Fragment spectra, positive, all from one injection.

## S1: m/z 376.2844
m/z 90.0539|0.13 <C3H8NO2+>;91.0539|0.50 <C7H7+>;93.0704|0.26 <C7H9+>;95.0842|0.19;105.0699|0.52 <C8H9+>;107.0852|0.33 <C8H11+>;117.0712|0.30;119.0852|0.67 <C9H11+>;121.1024|0.32;129.0685|0.33;130.0770|0.26 <C10H10+•>;131.0845|0.25 <C10H11+>;133.1012|1.00 <C10H13+>;135.1147|0.16;143.0859|0.52 <C11H11+>;145.1011|0.27 <C11H13+>;147.1176|0.20 <C11H15+>;159.1167|0.19 <C12H15+>;161.1326|0.28 <C12H17+>;171.1176|0.53 <C13H15+>;173.1308|0.13;175.1101|0.15;175.1463|0.25;185.1339|0.29;187.1502|0.15;189.1282|0.17;189.1669|0.17;198.1404|0.13 <C15H18+•>;199.1501|0.24;202.1696|0.14;203.1783|0.59 <C15H23+>;213.1593|0.14;243.2069|0.24;259.2412|0.14 <C19H31+>;269.2267|0.42 <C20H29+>;287.2367|0.39 <C20H31O+ loss of C3H7NO2>.
Result: Tentatively the lipid FA 20:4 amide of alanine (C23H37NO3, [M+H]+). Estimated probability 0.59. tR 7.4 min.

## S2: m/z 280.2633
m/z 81.0702|0.29 <C6H9+>;83.0518|0.12;91.0548|0.51 <C7H7+>;93.0702|0.42 <C7H9+>;95.0852|0.89 <C7H11+>;97.0663|0.22;97.0998|0.19;98.0669|0.09;100.0748|0.12 <C5H10NO+>;105.0683|0.43;107.0856|0.61 <C8H11+>;109.1007|1.00 <C8H13+>;111.0802|0.14 <C7H11O+>;114.0923|0.13;119.0853|0.34 <C9H11+>;121.1021|0.14;123.0798|0.13 <C8H11O+>;123.1174|0.15 <C9H15+>;125.0948|0.12;133.1013|0.44 <C10H13+>;134.1064|0.10;135.1154|0.22;137.1337|0.09;139.1116|0.10 <C9H15O+>;147.1183|0.25;149.0226|0.10;149.1316|0.19 <C11H17+>;161.1321|0.13;163.1484|0.16 <C12H19+>;175.1437|0.22;181.1582|0.08 <C12H21O+ loss of C6H13N>;189.1634|0.11;219.2199|0.08;245.2275|0.21;246.2371|0.08;263.2335|0.13.
Result: Likely the lipid FA 18:2 amide (C18H33NO, [M+H]+). Estimated probability 0.75. tR 7.4 min.

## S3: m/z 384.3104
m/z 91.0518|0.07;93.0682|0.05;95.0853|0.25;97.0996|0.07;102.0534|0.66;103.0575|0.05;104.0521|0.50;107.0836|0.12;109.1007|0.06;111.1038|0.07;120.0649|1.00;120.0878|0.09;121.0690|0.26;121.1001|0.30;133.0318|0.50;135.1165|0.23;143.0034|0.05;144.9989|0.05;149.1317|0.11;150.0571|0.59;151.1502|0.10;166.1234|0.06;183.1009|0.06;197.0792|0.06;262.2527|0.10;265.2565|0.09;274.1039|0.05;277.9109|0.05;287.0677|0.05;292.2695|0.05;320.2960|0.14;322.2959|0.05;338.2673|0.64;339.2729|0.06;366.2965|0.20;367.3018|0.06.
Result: The ion is C22H42NO4+. A better scan would help confirm this. tR 7.4 min.

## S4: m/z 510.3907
m/z 86.0972|0.05 <C5H12N+>;104.1068|0.57 <C5H14NO+>;124.9988|0.21 <C2H6O4P+>;155.0067|0.05;163.1487|0.04 <C12H19+>;183.1038|0.09;184.0366|0.04 <C4H11NO5P+>;184.0737|0.79 <C5H15NO4P+>;185.0739|0.09;193.1198|0.05;196.1124|0.10;197.1181|0.45;198.1199|0.06;210.1266|0.15;211.1335|1.00 <C12H19O3+>;212.1386|0.12;236.0710|0.05;239.1653|0.04;341.3071|0.24 <C24H39N+•>;342.3065|0.04;508.3798|0.10;510.3914|0.47 <C26H57NO6P+ precursor>.
Result: Tentatively the lipid LPC O-18:0 (C26H56NO6P, [M+H]+). Estimated probability 0.54. tR 7.5 min.

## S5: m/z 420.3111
m/z 88.0400|0.06 <C3H6NO2+>;91.0526|0.12;95.0867|0.07;105.0708|0.07;108.0883|0.04;119.0465|0.19;119.0890|0.09;123.0464|0.25;124.0487|0.06;126.1296|0.04;136.0755|0.99 <C8H10NO+>;137.0794|0.06;147.0429|0.15;147.1201|0.06;158.0618|0.04;159.0824|0.05;161.1313|0.07 <C12H17+>;165.0538|1.00 <C9H9O3+>;165.0935|0.10;166.0573|0.05;173.0955|0.05 <C12H13O+>;182.0814|0.48 <C9H12NO3+>;196.1226|0.08;197.1193|0.12 <C14H15N+•>;203.1910|0.05;209.1252|0.06;215.1454|0.05;235.0961|0.07 <C13H15O4+>;269.2320|0.05;290.2084|0.04;296.2085|0.05;321.1491|0.06;340.2076|0.05;372.3752|0.04;399.3436|0.04;402.3098|0.05.
Result: Likely Tyr-C16:0, CCCCCCCCCCCCCCCC(=O)NC(Cc1ccc(O)cc1)C(=O)O or a close isomer (C25H41NO4, [M+H]+). A better scan would help confirm this. Estimated probability 0.71. tR 7.5 min.
Possible structures for C25H41NO4 [M+H]+ (probability): Tyr-C16:0, CCCCCCCCCCCCCCCC(=O)NC(Cc1ccc(O)cc1)C(=O)O (33%); none of these (67%)

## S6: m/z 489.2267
m/z 91.0549|0.04 <C7H7+>;93.0683|0.05;103.0550|0.05 <C8H7+>;105.0704|1.00 <C8H9+>;106.0728|0.12;111.0452|0.12;119.0488|0.17 <C8H7O+>;121.0637|0.10 <C8H9O+>;137.0680|0.05;157.0983|0.04;163.0731|0.05;197.1194|0.17;249.1119|0.17 <C14H17O4+>;486.3173|0.04;487.3334|0.10.
Result: Ion formula probably C30H33O6+. Another ion of the same compound would help confirm this. Estimated probability 0.81. tR 7.5 min.

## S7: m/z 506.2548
m/z 105.0697|1.00 <C8H9+>;106.0725|0.10;111.0460|0.05;119.0483|0.19 <C8H7O+>;121.0655|0.17 <C8H9O+>;129.0543|0.08 <C6H9O3+>;249.1121|0.50 <C14H17O4+>;250.1158|0.08.
Result: [M+NH4]+ of C30H32O6; a weak lead is Cc1ccc(C2OCC(C3OC(c4ccc(C)cc4)OC4COC(c5ccc(C)cc5)OC43)O2)cc1 or something close to it. Estimated probability 0.51. tR 7.5 min.
Possible structures for C30H32O6 [M+NH4]+ (probability): Cc1ccc(C2OCC(C3OC(c4ccc(C)cc4)OC4COC(c5ccc(C)cc5)OC43)O2)cc1 (19%); none of these (81%)

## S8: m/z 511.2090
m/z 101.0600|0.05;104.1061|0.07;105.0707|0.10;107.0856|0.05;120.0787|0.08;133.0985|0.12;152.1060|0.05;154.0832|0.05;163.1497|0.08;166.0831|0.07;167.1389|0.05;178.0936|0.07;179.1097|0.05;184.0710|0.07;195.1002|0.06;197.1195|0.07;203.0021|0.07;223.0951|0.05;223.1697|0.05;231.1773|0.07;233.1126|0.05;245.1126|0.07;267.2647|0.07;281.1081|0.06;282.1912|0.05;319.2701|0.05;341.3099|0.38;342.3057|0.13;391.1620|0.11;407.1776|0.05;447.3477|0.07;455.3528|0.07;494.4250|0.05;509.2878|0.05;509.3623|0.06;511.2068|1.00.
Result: Ion formula probably C30H32NaO6+. Another ion of the same compound would help confirm this. tR 7.6 min.

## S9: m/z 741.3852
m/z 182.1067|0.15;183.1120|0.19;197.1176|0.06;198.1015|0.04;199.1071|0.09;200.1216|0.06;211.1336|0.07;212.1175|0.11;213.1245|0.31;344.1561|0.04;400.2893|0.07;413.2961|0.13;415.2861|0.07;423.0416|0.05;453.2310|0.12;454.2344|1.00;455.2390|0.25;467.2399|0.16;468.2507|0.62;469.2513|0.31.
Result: Tentative formulas, best first: C33H63N2O12P2+, score 0.10. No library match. tR 7.6 min.

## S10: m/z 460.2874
m/z 93.0697|0.33 <C7H9+>;102.0547|0.21 <C4H8NO2+>;104.0546|0.45;105.0722|0.16 <C5H13S+>;117.0695|0.38 <C9H9+>;121.1012|0.31 <C9H13+>;128.0638|0.21;129.0698|0.29 <C10H9+>;131.0854|0.57 <C10H11+>;133.0324|0.94 <C5H9O2S+>;133.1018|0.51 <C10H13+>;136.0769|0.16;141.0687|0.18 <C11H9+>;142.0718|0.16;143.0846|0.52 <C11H11+>;145.1017|0.67 <C11H13+>;147.1181|0.20;149.0941|0.22;150.0574|1.00 <C5H12NO2S+>;151.0731|0.35;157.1043|0.26 <C9H17S+>;159.1146|0.26;161.1306|0.21;165.0550|0.18 <C9H9O3+>;169.0999|0.21;171.1155|0.49;173.1307|0.30;185.1335|0.51;191.1039|0.17;205.1214|0.21 <C13H17O2+>;223.1482|0.18 <C17H19+>;225.0414|0.20;299.0629|0.21;311.2356|0.15 <C22H31O+>;458.2666|0.80;458.3959|0.19.
Result: Tentatively the lipid FA 22:6 amide of methionine (C27H41NO3S, [M+H]+). Estimated probability 0.83. tR 7.6 min.

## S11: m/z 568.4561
m/z 102.0905|0.13 <C5H12NO+>;123.1182|0.15;311.2934|0.33 <C20H39O2+>;312.2982|0.05;368.3522|1.00 <C23H46NO2+>;369.3580|0.28;568.4554|0.18 <C33H62NO6+ precursor>.
Result: C33H62NO6+; most likely C33H61NO6 as [M+H]+. No structure assigned. Estimated probability 0.83. tR 7.6 min.
Possible structures for C33H61NO6 [M+H]+ (probability): CCCCCCCCCCCCCCCCCC(=O)OCCN1C(C)(C)CC(OC(=O)CCC(=O)O)CC1(C)C (in silico) (21%); none of these (79%)

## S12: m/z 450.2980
m/z 95.0842|0.03;105.0702|0.04 <C8H9+>;109.1040|0.03;120.0849|0.03;121.1038|0.03;136.0724|0.03;139.0780|0.04;140.0692|0.03;149.0968|0.06 <C10H13O+>;150.0667|0.10 <C9H10O2+•>;151.0757|0.30 <C9H11O2+>;152.0780|0.03;153.0544|0.67 <C8H9O3+>;154.0579|0.16;167.0723|0.05;171.1281|0.03;175.0900|0.04;177.0905|0.04 <C11H13O2+>;180.0468|0.03;183.1020|0.04 <C10H15O3+>;184.1183|0.04;186.0517|0.03;193.0589|0.03;211.1349|0.05;215.1818|0.03;253.2156|0.03 <C16H29O2+>;257.1975|0.03;276.2388|0.03;285.2155|0.04;351.2263|0.09;403.3224|0.20;404.3208|0.04;406.2433|0.05;447.3934|0.04;448.3066|0.04;450.2982|1.00 <C29H40NO3+ precursor>.
Result: Ion formula probably C29H40NO3+. A better scan would help confirm this. Estimated probability 0.60. tR 7.7 min.

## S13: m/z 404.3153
m/z 91.0535|0.57 <C7H7+>;95.0845|0.21 <C7H11+>;105.0698|0.60 <C8H9+>;107.0856|0.19 <C8H11+>;109.1021|0.17;117.0693|0.18 <C9H9+>;118.0848|1.00;119.0850|0.86 <C9H11+>;121.1007|0.36 <C9H13+>;129.0695|0.33 <C10H9+>;131.0853|0.39 <C10H11+>;133.1010|0.64 <C10H13+>;135.1156|0.27;143.0837|0.47;145.1016|0.31 <C11H13+>;147.0810|0.15 <C10H11O+>;147.1162|0.41 <C11H15+>;149.1308|0.15;157.0991|0.25;159.1168|0.19 <C12H15+>;161.1323|0.38 <C12H17+>;171.1161|0.58 <C13H15+>;173.1306|0.14;175.1493|0.35;185.1314|0.52 <C14H17+>;187.1461|0.12;189.1253|0.15;189.1637|0.38 <C14H21+>;199.1464|0.28;203.1792|0.74 <C15H23+>;213.1642|0.13 <C16H21+>;243.2141|0.19;245.2269|0.24 <C18H29+>;269.2247|0.58;287.2351|0.46;288.2417|0.14.
Result: The ion is C25H42NO3+. Estimated probability 1.00. tR 7.7 min.

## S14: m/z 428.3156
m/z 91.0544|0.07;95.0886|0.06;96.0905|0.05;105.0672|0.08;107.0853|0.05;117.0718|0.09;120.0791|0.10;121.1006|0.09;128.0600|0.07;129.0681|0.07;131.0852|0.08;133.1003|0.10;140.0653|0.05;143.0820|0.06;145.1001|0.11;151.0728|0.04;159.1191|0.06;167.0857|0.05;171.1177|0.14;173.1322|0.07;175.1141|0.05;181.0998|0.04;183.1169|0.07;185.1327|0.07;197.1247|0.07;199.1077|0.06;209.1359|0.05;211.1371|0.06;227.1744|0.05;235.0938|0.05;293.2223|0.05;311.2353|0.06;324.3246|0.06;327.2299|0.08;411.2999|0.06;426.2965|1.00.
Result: The ion is C27H42NO3+. tR 7.7 min.

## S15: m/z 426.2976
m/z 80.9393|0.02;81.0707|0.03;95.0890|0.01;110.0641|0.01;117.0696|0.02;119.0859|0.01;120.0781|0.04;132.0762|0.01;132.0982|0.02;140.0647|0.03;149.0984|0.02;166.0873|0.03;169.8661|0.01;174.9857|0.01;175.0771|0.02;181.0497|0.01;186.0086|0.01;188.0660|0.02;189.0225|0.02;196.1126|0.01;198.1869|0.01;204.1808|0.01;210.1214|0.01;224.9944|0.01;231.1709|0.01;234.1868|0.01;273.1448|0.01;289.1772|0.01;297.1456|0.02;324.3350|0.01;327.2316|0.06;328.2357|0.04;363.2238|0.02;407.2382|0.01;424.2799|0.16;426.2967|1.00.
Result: The ion is C25H41NNaO3+. Another ion of the same compound would help confirm this. tR 7.7 min.

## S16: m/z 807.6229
m/z 118.0856|0.06 <C5H12NO2+>;120.0805|0.05 <C8H10N+>;166.0861|0.12 <C9H12NO2+>;203.1798|0.06 <C15H23+>;269.2262|0.05 <C20H29+>;287.2379|0.08;402.2969|0.39;403.3010|0.15;404.3135|0.09;426.2980|1.00 <C27H40NO3+>;427.3019|0.34;428.3027|0.06.
Result: Ion formula probably C50H83N2O6+. Another ion of the same compound would help confirm this. Estimated probability 0.79. tR 7.7 min.

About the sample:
Species: Mus musculus
Mass spectrometer: impact
Study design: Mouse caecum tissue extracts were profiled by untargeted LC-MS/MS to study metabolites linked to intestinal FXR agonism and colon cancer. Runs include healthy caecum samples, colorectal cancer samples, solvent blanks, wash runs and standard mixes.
Health: healthy
Method: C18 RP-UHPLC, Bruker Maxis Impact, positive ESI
Extract: methanol-water (1:1)
Material: caecum tissue
Study: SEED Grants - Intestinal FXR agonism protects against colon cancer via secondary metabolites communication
Keywords: SEED Grants, Mouse, GNPS, Metabolomics
Repository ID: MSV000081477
